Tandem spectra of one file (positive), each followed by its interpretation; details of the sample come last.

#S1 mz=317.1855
- 317.1857:100 C18H25N2O3+ precursor
- 300.1247:16
- 299.2013:12
- 299.1007:13
- 289.1913:27 C17H25N2O2+ (loss of CO)
- 289.1595:9
- 271.1387:15
- 255.1136:9 C15H15N2O2+ (loss of C3H10O)
- 253.0583:12
- 241.0976:21
- 221.7642:9
- 193.0861:9 C11H13O3+
- 190.1235:68 C12H16NO+
- 174.1286:9 C12H16N+
- 142.1229:63 C8H16NO+
- 120.0813:21 C8H10N+
- 111.0446:13 C6H7O2+
- 109.0292:15 C6H5O2+
- 98.9847:13
- 95.0499:9 C6H7O+
- 86.0972:10 C5H12N+
- 81.0342:20 C5H5O+
Annotation: Tentative composition C18H25N2O3+. RT = 659 s

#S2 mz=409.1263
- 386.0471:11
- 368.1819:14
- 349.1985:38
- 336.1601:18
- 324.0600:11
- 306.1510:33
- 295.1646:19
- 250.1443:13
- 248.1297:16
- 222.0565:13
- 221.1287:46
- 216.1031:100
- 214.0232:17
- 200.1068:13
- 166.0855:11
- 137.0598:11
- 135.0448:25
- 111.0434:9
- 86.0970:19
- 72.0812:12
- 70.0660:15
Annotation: Small ions: 86.0970 C5H12N+, 72.0812 C4H10N+, 70.0660 C4H8N+. No formula scored well. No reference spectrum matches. RT = 659 s

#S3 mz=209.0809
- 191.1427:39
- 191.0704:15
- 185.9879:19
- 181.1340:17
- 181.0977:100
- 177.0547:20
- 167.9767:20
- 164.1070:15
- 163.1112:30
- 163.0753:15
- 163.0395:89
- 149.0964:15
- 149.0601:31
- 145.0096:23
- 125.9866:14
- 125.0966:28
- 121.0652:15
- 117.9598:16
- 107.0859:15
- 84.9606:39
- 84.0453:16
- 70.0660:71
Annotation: Losses from the precursor: H2O to 191.0704, CH4O to 177.0547, C2H6O to 163.0395, C2H4O2 to 149.0601. Small ions: 149.0964 C10H13O+, 125.0966 C8H13O+, 121.0652 C8H9O+, 107.0859 C8H11+, 84.0453 C4H6NO+, 70.0660 C4H8N+. No formula scored well. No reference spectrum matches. RT = 659 s

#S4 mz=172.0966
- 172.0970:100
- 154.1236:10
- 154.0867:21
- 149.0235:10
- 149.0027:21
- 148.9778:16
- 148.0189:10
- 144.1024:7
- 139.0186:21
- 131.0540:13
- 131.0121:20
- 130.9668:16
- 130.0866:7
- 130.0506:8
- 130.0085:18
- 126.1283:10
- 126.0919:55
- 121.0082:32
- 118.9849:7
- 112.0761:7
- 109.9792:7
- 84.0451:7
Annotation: C8H14NO3+; most likely C8H13NO3 as [M+H]+. No structure assigned. RT = 660 s

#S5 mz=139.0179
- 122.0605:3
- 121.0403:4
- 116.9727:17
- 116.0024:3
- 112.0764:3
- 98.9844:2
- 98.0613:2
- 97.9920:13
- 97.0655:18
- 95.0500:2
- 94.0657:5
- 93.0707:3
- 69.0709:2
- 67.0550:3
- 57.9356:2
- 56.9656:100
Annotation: Likely calcium adduct ion: CaC4H7N2O+. RT = 660 s

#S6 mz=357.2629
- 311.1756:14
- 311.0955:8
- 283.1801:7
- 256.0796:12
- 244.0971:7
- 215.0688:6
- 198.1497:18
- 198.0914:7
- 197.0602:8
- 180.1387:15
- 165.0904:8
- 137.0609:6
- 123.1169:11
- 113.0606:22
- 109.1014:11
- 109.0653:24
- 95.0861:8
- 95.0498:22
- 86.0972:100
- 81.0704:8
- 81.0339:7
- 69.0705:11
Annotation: Small ions: 137.0609 C8H9O2+, 123.1169 C9H15+, 113.0606 C6H9O2+, 109.1014 C8H13+, 109.0653 C7H9O+, 95.0861 C7H11+, 95.0498 C6H7O+, 86.0972 C5H12N+, 81.0704 C6H9+, 81.0339 C5H5O+, 69.0705 C5H9+. No formula scored well. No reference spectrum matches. RT = 660 s

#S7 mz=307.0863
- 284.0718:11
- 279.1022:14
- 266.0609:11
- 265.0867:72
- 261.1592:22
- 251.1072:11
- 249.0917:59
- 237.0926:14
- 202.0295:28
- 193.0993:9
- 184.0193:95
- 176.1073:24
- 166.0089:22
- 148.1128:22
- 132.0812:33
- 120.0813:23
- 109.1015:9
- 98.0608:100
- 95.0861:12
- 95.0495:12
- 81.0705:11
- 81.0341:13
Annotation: Small ions: 148.1128 C10H14N+, 132.0812 C9H10N+, 120.0813 C8H10N+, 109.1015 C8H13+, 98.0608 C5H8NO+, 95.0861 C7H11+, 95.0495 C6H7O+, 81.0705 C6H9+, 81.0341 C5H5O+. No formula scored well. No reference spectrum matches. RT = 660 s

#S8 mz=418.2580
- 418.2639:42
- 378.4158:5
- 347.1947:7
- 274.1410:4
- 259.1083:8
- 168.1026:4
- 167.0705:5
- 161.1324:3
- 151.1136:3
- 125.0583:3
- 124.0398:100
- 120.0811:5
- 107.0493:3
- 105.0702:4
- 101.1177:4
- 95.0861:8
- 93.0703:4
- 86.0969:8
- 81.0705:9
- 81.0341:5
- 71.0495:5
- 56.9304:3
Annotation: Tentative formulas, best first: C24H36NO5+ 0.50. Under C24H36NO5+: assigned ions: 167.0705 C9H11O3+, 105.0702 C8H9+, 95.0861 C7H11+, 81.0705 C6H9+, 81.0341 C5H5O+, 71.0495 C4H7O+. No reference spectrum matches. RT = 660 s

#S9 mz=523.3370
- 469.3018:9
- 457.3062:9
- 439.2968:100 C27H39N2O3+ (loss of CH8O4)
- 361.2827:7
- 344.2593:24 C22H34NO2+
- 342.2432:19 C22H32NO2+
- 273.1863:6 C18H25O2+
- 216.1237:6 C10H18NO4+
- 198.1125:8 C10H16NO3+
- 180.1033:6 C10H14NO2+
- 151.0755:21 C9H11O2+
- 150.0918:22 C9H12NO+
- 128.9609:6
- 123.1174:12 C9H15+
- 95.0860:9 C7H11+
- 95.0498:6 C6H7O+
- 84.0814:5 C5H10N+
- 81.0705:15 C6H9+
- 72.0817:11 C4H10N+
- 70.0659:46 C4H8N+
- 69.0706:5 C5H9+
- 57.0706:7 C4H9+
Annotation: Tentative composition C28H47N2O7+. RT = 660 s

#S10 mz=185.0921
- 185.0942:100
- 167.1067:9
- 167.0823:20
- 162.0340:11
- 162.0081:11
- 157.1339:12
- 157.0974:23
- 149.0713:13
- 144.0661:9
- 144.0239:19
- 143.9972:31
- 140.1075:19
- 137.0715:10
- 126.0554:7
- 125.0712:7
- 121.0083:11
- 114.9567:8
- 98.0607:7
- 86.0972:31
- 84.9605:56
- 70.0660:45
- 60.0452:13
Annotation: Ion formula C8H13N2O3+; adduct and structure open. RT = 660 s

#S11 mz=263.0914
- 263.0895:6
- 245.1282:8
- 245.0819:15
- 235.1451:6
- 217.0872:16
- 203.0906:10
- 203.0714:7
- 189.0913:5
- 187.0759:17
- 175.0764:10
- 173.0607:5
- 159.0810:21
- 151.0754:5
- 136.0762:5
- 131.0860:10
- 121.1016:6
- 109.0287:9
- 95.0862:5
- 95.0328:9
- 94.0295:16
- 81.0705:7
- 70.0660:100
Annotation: Losses from the precursor: H2O to 245.0819, CH2O2 to 217.0872. Small ions: 131.0860 C10H11+, 121.1016 C9H13+, 109.0287 C6H5O2+, 95.0862 C7H11+, 94.0295 C5H4NO+, 81.0705 C6H9+, 70.0660 C4H8N+. No formula scored well. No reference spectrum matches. RT = 661 s

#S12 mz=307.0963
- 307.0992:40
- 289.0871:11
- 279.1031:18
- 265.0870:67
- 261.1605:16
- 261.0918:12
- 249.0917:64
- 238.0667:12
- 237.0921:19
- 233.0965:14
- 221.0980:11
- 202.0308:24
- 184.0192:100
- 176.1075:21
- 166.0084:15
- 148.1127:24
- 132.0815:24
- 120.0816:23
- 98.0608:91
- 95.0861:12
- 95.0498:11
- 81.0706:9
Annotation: Losses from the precursor: CO to 279.1031, C2H2O to 265.0870, CH2O2 to 261.0918, C2H2O3 to 233.0965. Small ions: 148.1127 C10H14N+, 132.0815 C9H10N+, 120.0816 C8H10N+, 98.0608 C5H8NO+, 95.0861 C7H11+, 95.0498 C6H7O+, 81.0706 C6H9+. Tentative formulas, best first: C11H19N2O6S+ 0.11. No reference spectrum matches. RT = 661 s

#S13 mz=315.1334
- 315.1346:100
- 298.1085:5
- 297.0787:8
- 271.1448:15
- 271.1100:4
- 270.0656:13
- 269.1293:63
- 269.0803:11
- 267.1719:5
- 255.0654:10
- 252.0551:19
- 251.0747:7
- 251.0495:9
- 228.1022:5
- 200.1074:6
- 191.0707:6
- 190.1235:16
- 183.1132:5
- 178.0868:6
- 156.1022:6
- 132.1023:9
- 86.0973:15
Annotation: Likely calcium adduct ion: CaC11H23N4O4+. RT = 661 s

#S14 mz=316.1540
- 316.1513:19
- 298.1088:33
- 298.0740:10
- 288.1614:12 C17H22NO3+ (loss of CO)
- 288.1250:16 C16H18NO4+ (loss of C2H4)
- 270.1324:15
- 270.0648:52
- 252.1026:11 C16H14NO2+ (loss of C2H8O2)
- 252.0548:100
- 241.0977:12
- 234.0438:23
- 228.1026:78 C14H14NO2+ (loss of C4H8O2)
- 226.0767:10
- 200.1078:65 C13H14NO+
- 191.1269:11
- 190.1235:63 C12H16NO+
- 178.0871:52 C10H12NO2+
- 177.0789:26 C10H11NO2+•
- 152.0026:18
- 133.9923:12
- 121.0655:25 C8H9O+
- 109.0291:13 C6H5O2+
Annotation: C18H22NO4+; most likely C18H21NO4 as [M+H]+. No structure assigned. RT = 661 s

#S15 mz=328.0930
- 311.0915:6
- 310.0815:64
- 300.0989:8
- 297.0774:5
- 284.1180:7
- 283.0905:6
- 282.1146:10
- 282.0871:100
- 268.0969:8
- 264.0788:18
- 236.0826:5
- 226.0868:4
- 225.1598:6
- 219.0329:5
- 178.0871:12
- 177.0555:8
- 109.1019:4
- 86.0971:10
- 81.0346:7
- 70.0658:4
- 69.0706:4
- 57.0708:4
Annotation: Losses from the precursor: CH2O2 + H2O to 264.0788. Small ions: 86.0971 C5H12N+. No formula scored well. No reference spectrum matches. RT = 661 s

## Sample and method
Source given for the study: cereal vinegar sediment (food)
Acquired on: Q Exactive HF-X
Method: positive mode, HSS T3, Q Exactive HF-X
Material: cereal vinegar sediment
Extract: 80% methanol
Project: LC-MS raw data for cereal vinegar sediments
